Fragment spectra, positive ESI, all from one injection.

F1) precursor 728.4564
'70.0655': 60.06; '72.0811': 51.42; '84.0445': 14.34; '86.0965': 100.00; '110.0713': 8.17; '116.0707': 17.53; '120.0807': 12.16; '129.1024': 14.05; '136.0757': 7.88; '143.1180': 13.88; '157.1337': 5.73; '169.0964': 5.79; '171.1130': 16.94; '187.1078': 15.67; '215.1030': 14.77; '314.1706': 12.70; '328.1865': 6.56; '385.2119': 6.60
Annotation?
Fragments with one fitting formula: 171.1130 C8H15N2O2+, 157.1337 C8H17N2O+, 143.1180 C7H15N2O+, 136.0757 C8H10NO+, 129.1024 C6H13N2O+, 120.0807 C8H10N+, 116.0707 C5H10NO2+, 110.0713 C5H8N3+, 86.0965 C5H12N+, 84.0445 C4H6NO+, 72.0811 C4H10N+, 70.0655 C4H8N+. Commonly read as 86.0965 (leucine or isoleucine immonium), 70.0655 (proline immonium), though other structures fit. Retention time: 3.6 min.

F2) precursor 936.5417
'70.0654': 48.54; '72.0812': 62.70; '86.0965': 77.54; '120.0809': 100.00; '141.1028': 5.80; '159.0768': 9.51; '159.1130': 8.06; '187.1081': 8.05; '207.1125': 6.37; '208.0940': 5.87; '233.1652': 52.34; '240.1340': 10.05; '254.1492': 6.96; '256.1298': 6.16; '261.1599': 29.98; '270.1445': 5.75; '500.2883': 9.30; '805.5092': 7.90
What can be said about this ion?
Tentative composition C44H74N9O13+. This ion alone may not settle the call. Retention time: 3.6 min.
Assigned peaks: 70.0654 C4H8N+ | 72.0812 C4H10N+ | 86.0965 C5H12N+ | 120.0809 C8H10N+ | 141.1028 C7H13N2O+ | 159.0768 C6H11N2O3+ | 159.1130 C7H15N2O2+ | 187.1081 C8H15N2O3+ | 207.1125 C11H15N2O2+ | 233.1652 C14H21N2O+ | 240.1340 C11H18N3O3+ | 261.1599 C15H21N2O2+ | 270.1445 C12H20N3O4+ | 805.5092 C41H69N6O10+

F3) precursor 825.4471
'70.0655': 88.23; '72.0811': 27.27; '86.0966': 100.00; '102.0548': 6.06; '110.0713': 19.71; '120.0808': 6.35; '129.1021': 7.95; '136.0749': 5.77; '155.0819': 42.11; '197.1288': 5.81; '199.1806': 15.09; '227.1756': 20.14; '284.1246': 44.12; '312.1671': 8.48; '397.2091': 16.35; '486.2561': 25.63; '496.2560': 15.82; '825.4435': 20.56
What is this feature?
Tentative composition C41H61N8O10+. This scan alone may not settle the call. Retention time: 3.6 min.
Assigned peaks: 70.0655 C4H8N+ | 72.0811 C4H10N+ | 86.0966 C5H12N+ | 102.0548 C4H8NO2+ | 110.0713 C5H8N3+ | 120.0808 C8H10N+ | 129.1021 C6H13N2O+ | 136.0749 C8H10NO+ | 155.0819 C7H11N2O2+ | 197.1288 C10H17N2O2+ | 199.1806 C11H23N2O+ | 227.1756 C12H23N2O2+ | 312.1671 C13H22N5O4+ | 486.2561 C21H36N5O8+ | 825.4435 C41H61N8O10+ (precursor)

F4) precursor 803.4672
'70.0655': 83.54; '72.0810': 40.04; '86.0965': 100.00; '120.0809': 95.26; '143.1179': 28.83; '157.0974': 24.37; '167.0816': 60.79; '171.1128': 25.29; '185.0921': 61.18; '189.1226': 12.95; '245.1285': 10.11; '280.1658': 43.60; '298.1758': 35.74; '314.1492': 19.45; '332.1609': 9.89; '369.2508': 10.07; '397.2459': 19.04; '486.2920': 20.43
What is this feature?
Tentative composition C39H63N8O10+. Retention time: 3.6 min.
Assigned peaks: 70.0655 C4H8N+ | 72.0810 C4H10N+ | 86.0965 C5H12N+ | 120.0809 C8H10N+ | 143.1179 C7H15N2O+ | 157.0974 C7H13N2O2+ | 167.0816 C8H11N2O2+ | 171.1128 C8H15N2O2+ | 185.0921 C8H13N2O3+ | 245.1285 C14H17N2O2+ | 280.1658 C14H22N3O3+ | 298.1758 C14H24N3O4+ | 486.2920 C22H40N5O7+

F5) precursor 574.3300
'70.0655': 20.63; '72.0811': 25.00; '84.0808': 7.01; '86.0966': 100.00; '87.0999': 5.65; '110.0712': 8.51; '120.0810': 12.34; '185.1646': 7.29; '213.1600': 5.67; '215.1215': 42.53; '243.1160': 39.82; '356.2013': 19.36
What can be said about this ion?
Tentative composition C26H48N5O7S+. Retention time: 3.6 min.
Assigned peaks: 70.0655 C4H8N+ | 72.0811 C4H10N+ | 84.0808 C5H10N+ | 86.0966 C5H12N+ | 110.0712 C5H8N3+ | 120.0810 C8H10N+ | 185.1646 C10H21N2O+ | 213.1600 C11H21N2O2+ | 215.1215 C10H19N2OS+ | 243.1160 C11H19N2O2S+ | 356.2013 C17H30N3O3S+

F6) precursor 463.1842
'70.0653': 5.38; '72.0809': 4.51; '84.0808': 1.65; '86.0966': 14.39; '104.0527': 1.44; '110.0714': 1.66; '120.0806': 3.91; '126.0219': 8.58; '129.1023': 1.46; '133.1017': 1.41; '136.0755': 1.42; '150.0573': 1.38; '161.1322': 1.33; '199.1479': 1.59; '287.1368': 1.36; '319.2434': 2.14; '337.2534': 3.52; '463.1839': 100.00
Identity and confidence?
[M+Na]+ of C24H28N2O6; best candidate, uncertain: Diferuloyl putrescine, COc1cc(C=CC(=O)NCCCCNC(=O)C=Cc2ccc(O)c(OC)c2)ccc1O. Retention time: 3.6 min.
Assigned peaks: 70.0653 C4H8N+ | 72.0809 C4H10N+ | 84.0808 C5H10N+ | 86.0966 C5H12N+ | 120.0806 C8H10N+ | 129.1023 C6H13N2O+ | 133.1017 C10H13+ | 136.0755 C8H10NO+ | 161.1322 C12H17+ | 199.1479 C15H19+ | 287.1368 C14H20N2NaO3+ | 463.1839 C24H28N2NaO6+ (precursor)
Possible structures for C24H28N2O6 [M+Na]+ (probability): Diferuloyl putrescine, COc1cc(C=CC(=O)NCCCCNC(=O)C=Cc2ccc(O)c(OC)c2)ccc1O, p=0.63 | COc1ccc(C=CC(=O)NCCCCNC(=O)C=Cc2ccc(OC)c(O)c2)cc1O, p=0.05 | not listed, p=0.32

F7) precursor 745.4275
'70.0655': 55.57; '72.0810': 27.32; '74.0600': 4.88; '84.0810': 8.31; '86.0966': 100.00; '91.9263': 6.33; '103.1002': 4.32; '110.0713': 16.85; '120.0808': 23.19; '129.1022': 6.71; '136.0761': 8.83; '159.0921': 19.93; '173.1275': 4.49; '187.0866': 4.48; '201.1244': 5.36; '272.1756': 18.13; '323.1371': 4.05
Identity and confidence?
Tentative composition C36H57N8O9+. This scan alone may not settle the call. Retention time: 3.6 min.
Assigned peaks: 70.0655 C4H8N+ | 72.0810 C4H10N+ | 74.0600 C3H8NO+ | 84.0810 C5H10N+ | 86.0966 C5H12N+ | 110.0713 C5H8N3+ | 120.0808 C8H10N+ | 129.1022 C6H13N2O+ | 136.0761 C8H10NO+ | 159.0921 C10H11N2+ | 187.0866 C11H11N2O+ | 201.1244 C9H17N2O3+ | 272.1756 C16H22N3O+ | 323.1371 C15H15N8O+

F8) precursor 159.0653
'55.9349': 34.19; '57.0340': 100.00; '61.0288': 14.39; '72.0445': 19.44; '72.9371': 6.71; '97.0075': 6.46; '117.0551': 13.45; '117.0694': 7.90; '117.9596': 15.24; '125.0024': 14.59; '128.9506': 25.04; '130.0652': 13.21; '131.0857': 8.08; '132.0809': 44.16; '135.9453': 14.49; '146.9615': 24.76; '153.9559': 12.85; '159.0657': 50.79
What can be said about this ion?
Tentative composition C7H11O4+. Retention time: 3.7 min.

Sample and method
Organism: Mus musculus
Instrument: Q Exactive
Preparation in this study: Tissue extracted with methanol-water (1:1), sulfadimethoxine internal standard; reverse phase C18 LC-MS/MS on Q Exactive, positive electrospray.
Sample metadata: material: colon; extract: methanol-water (1:1); method: reverse phase C18, positive ESI, Q Exactive
Dataset: ABX 3D Mouse Plates 1-16
